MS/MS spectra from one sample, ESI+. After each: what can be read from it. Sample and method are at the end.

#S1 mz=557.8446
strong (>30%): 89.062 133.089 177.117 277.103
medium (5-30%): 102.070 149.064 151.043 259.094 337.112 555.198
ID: Small ions: 89.062 C4H9O2+. Often a marker: 89.062 (polyethylene glycol unit); isomers are possible. Formula: undetermined. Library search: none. Eluted at 241 s.

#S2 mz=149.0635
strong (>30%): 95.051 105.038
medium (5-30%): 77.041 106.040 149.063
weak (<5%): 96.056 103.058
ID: Tentative formulas, best first: C6H13O2S+, score 0.87. If C6H13O2S+: assigned ions: 105.038 C4H9OS+, 95.051 C6H7O+, 77.041 C3H9S+. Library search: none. Eluted at 243 s.

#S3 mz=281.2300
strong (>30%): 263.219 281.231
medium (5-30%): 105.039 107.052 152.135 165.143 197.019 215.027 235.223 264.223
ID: Precursor loses H2O to 263.219, CH2O2 to 235.223. Formula: undetermined. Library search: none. Eluted at 249 s.

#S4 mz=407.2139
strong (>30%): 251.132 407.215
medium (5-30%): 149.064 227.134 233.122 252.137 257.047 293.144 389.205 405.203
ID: Precursor loses H2O to 389.205. Tentative formulas, best first: C22H29F2N2O3+, score 0.86. If right, neutral C22H28F2N2O3, [M+H]+. If C22H29F2N2O3+: fragment formulas: 389.205 C22H27F2N2O2+, 227.134 C12H17F2N2+. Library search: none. Eluted at 251 s.

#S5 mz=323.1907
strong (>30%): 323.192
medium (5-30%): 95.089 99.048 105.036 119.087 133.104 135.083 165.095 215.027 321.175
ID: Formula: undetermined. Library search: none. Eluted at 251 s.

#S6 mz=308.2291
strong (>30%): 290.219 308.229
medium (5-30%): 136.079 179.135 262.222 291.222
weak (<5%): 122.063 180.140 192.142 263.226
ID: Precursor loses H2O to 290.219, CH2O2 to 262.222. Formula: undetermined. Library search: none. Eluted at 253 s.

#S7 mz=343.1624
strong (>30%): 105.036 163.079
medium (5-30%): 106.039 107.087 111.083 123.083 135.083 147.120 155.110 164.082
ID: Small ions: 123.083 C8H11O+, 107.087 C8H11+. Formula: undetermined. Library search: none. Eluted at 255 s.

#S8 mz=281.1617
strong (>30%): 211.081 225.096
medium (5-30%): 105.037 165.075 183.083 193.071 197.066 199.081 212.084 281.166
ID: Tentative composition C18H21N2O+. Some main peaks are unassigned, so the spectrum may be mixed. Eluted at 256 s.

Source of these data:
Organism or sample type: Homo sapiens
Acquired on: maXis
Study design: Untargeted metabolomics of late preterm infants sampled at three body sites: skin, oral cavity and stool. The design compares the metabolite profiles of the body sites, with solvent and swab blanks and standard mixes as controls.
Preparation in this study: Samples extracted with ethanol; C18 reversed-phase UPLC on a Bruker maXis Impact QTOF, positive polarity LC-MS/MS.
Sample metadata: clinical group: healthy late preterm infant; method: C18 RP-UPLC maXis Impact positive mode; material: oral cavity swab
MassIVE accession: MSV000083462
